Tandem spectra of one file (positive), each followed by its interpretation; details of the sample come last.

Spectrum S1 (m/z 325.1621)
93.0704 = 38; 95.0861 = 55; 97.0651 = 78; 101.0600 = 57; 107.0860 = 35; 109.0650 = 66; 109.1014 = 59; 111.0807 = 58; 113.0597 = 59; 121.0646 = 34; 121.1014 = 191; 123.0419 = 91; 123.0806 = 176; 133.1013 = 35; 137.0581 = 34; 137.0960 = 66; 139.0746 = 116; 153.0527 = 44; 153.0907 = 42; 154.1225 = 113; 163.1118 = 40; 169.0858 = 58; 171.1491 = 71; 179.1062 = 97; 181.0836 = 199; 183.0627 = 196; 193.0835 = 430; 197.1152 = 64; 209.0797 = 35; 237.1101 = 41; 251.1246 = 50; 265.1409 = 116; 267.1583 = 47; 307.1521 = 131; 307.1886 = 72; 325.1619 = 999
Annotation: Losses from the precursor: H2O to 307.1521, C2H4O2 to 265.1409. Tentative composition C15H26NaO6+. Confidence 0.61. Eluted at 5.8 min.

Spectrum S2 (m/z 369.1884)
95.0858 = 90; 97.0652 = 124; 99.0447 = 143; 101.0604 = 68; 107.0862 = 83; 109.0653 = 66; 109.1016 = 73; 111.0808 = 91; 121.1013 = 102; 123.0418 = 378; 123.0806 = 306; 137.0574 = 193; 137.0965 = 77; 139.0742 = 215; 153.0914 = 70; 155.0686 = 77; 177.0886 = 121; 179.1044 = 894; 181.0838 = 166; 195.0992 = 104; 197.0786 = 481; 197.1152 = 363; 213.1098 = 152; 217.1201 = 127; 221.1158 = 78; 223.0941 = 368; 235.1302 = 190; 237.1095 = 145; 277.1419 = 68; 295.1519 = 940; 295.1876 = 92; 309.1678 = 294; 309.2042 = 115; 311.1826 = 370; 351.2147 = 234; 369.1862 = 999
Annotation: Losses from the precursor: C2H4O2 to 309.1678. Peaks explained: 295.1519 C14H24NaO5+, 197.0786 C8H14NaO4+, 179.1044 C9H16NaO2+, 123.0418 C5H8NaO2+. Ion C17H30NaO7+, likely [M+Na]+ of C17H30O7; structure open. Confidence 0.77. Eluted at 6.1 min.

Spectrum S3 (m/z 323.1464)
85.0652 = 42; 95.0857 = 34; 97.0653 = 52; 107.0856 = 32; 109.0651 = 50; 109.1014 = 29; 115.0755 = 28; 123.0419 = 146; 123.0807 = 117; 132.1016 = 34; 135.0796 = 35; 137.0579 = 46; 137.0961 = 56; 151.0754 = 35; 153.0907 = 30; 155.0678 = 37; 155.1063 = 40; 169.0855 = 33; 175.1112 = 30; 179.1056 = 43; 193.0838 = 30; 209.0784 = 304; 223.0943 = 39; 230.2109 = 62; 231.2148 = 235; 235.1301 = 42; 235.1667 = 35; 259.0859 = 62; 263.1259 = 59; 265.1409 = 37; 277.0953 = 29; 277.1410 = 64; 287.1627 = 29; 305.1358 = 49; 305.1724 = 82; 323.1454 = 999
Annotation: Losses from the precursor: H2O to 305.1358, CH2O2 to 277.1410, C2H4O2 to 263.1259. Tentative composition C15H24NaO6+. Confidence 0.82. Eluted at 6.0 min.

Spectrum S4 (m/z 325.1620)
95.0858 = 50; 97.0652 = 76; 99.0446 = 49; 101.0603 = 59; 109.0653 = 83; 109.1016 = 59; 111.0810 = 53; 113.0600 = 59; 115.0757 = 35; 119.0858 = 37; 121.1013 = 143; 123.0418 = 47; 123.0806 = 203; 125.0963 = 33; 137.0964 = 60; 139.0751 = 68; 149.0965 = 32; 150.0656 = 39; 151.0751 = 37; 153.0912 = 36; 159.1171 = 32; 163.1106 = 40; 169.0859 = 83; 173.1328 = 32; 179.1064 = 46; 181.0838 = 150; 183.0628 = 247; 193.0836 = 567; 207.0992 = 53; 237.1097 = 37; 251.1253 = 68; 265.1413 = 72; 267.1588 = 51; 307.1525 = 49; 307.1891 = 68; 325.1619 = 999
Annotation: Losses from the precursor: C2H4O2 to 265.1413. Fragment formulas: 193.0836 C9H14NaO3+, 183.0628 C7H12NaO4+, 181.0838 C8H14NaO3+, 169.0859 C9H13O3+, 109.0653 C7H9O+, 97.0652 C6H9O+. Tentative composition C15H26NaO6+. Confidence 0.61. Eluted at 6.0 min.

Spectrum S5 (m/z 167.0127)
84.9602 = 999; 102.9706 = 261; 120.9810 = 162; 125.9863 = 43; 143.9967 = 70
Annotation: Reads as inorganic or metal-containing ion. Confidence 0.80. Eluted at 5.8 min.

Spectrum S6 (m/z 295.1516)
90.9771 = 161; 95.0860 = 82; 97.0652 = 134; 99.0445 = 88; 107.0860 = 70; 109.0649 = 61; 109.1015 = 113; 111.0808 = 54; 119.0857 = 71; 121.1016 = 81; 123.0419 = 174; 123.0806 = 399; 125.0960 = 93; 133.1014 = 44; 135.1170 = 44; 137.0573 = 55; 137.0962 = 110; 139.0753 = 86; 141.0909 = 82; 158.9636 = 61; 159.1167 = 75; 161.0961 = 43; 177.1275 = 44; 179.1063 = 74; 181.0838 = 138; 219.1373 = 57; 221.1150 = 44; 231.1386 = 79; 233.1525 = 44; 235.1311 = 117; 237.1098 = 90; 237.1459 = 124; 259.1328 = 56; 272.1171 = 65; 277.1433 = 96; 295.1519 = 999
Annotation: Losses from the precursor: C2H4O2 to 235.1311. Tentative composition C14H24NaO5+. A better scan would help confirm this. Confidence 0.72. Eluted at 5.8 min.

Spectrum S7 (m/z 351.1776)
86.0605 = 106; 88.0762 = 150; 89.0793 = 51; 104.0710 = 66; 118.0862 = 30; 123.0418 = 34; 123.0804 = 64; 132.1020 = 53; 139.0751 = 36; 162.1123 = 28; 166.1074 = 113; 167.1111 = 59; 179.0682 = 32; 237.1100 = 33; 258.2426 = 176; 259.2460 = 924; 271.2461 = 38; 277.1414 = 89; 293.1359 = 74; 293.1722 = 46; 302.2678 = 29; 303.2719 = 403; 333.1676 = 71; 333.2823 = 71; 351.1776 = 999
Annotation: Tentative composition C17H28NaO6+. The call may need more than this one scan. Eluted at 5.8 min.

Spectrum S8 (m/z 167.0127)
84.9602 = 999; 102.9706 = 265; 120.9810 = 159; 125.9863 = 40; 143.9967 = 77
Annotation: Reads as inorganic or metal-containing ion. Confidence 0.80. Eluted at 5.9 min.

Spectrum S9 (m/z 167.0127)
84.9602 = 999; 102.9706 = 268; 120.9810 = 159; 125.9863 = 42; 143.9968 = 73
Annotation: Reads as inorganic or metal-containing ion. Confidence 0.80. Eluted at 6.0 min.

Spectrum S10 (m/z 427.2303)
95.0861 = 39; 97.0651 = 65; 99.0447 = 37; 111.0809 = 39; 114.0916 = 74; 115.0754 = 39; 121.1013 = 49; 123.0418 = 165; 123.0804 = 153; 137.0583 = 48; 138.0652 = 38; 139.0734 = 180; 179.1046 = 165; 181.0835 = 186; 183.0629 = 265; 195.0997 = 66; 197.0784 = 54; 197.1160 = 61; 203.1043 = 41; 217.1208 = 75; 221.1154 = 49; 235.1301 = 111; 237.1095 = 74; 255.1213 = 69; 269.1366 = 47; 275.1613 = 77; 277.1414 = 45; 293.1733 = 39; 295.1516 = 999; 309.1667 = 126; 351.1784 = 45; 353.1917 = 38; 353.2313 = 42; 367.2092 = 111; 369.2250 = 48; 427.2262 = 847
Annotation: Losses from the precursor: C2H4O2 to 367.2092. Fragments with one fitting formula: 114.0916 C6H12NO+, 97.0651 C6H9O+. Eluted at 6.0 min.

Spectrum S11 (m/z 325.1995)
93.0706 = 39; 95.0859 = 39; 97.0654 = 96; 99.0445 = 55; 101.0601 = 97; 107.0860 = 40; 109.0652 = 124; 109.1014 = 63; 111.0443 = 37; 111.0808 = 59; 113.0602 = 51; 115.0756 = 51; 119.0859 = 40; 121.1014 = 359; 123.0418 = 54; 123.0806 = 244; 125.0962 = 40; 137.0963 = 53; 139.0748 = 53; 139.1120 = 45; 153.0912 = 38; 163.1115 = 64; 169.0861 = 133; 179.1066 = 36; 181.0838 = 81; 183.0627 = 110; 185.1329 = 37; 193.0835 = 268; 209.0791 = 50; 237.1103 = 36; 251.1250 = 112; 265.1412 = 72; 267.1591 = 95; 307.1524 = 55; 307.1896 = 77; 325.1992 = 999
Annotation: Losses from the precursor: H2O to 307.1896. Tentative composition C16H30NaO5+. The call may need more than this one scan. Confidence 0.55. Eluted at 6.0 min.

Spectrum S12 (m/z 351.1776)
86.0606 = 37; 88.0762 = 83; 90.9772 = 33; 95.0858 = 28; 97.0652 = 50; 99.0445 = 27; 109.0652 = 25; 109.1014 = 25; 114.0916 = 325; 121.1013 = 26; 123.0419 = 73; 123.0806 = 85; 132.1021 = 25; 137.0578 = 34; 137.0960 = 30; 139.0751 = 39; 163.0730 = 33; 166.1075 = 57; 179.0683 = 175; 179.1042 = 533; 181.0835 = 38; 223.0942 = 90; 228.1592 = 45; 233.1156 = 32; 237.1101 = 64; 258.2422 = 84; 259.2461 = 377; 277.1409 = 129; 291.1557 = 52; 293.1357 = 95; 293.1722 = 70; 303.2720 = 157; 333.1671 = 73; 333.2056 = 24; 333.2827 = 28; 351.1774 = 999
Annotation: Losses from the precursor: H2O to 333.1671. Tentative composition C17H28NaO6+. A better scan would help confirm this. Confidence 0.74. Eluted at 5.9 min.

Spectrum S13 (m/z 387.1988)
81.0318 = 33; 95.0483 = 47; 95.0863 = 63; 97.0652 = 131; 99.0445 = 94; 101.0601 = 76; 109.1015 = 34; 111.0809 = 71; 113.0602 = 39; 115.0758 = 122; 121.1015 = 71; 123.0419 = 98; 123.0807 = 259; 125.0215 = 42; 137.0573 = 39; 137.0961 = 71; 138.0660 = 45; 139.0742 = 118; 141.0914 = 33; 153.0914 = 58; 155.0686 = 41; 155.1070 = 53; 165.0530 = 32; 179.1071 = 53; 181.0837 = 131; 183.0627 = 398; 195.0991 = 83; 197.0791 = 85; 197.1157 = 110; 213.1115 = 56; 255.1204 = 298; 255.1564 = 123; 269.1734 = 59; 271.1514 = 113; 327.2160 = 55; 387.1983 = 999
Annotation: Losses from the precursor: C5H8O4 to 255.1564. Assigned ions: 255.1204 C11H20NaO5+, 183.0627 C7H12NaO4+. Ion C17H32NaO8+, likely [M+Na]+ of C17H32O8; structure open. Confidence 0.75. Eluted at 5.9 min.

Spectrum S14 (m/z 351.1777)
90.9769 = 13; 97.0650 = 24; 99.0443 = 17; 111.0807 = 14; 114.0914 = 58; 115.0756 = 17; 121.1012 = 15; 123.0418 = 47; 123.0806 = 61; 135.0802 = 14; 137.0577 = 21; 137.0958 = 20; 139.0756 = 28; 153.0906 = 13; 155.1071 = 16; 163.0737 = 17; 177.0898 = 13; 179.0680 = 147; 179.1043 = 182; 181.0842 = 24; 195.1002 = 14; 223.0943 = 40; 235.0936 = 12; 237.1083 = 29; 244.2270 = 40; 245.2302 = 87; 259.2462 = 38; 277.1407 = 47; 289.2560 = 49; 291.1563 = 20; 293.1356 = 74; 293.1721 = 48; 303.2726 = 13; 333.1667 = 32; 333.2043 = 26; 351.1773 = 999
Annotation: Losses from the precursor: C2H4O2 to 291.1563. Fragments: 179.1043 C9H16NaO2+, 179.0680 C8H12NaO3+. Ion C17H28NaO6+, likely [M+Na]+ of C17H28O6; structure open. Confidence 0.78. Eluted at 6.0 min.

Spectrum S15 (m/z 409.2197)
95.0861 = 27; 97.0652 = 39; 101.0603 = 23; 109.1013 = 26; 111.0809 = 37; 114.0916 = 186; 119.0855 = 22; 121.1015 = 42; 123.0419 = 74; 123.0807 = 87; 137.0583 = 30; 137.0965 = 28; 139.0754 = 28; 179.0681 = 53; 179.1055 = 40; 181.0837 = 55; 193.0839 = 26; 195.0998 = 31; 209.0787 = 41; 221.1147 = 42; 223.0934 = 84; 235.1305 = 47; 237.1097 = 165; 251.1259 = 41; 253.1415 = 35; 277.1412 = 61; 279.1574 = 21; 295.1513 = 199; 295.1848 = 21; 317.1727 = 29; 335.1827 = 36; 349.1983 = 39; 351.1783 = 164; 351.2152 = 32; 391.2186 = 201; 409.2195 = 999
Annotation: Peaks explained: 351.1783 C17H28NaO6+, 295.1513 C14H24NaO5+, 277.1412 C14H22NaO4+, 237.1097 C11H18NaO4+, 181.0837 C8H14NaO3+, 123.0419 C5H8NaO2+. Ion C20H34NaO7+, likely [M+Na]+ of C20H34O7; structure open. Confidence 0.78. Eluted at 6.1 min.

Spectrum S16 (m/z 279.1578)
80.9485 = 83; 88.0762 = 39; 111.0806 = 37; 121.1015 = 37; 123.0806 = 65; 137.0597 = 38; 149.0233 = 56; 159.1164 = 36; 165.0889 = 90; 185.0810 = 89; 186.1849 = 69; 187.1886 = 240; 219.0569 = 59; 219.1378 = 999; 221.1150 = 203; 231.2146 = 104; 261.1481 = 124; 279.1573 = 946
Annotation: Losses from the precursor: H2O to 261.1481, C2H4O2 to 219.1378. Fragments with one fitting formula: 149.0233 C8H5O3+. Tentative formulas, best first: C10H24N4O3P+ (score 0.45, explains 49%). Eluted at 5.9 min.

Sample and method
Source given for the study: environmental samples
Instrument: Q Exactive
Method: positive mode
Data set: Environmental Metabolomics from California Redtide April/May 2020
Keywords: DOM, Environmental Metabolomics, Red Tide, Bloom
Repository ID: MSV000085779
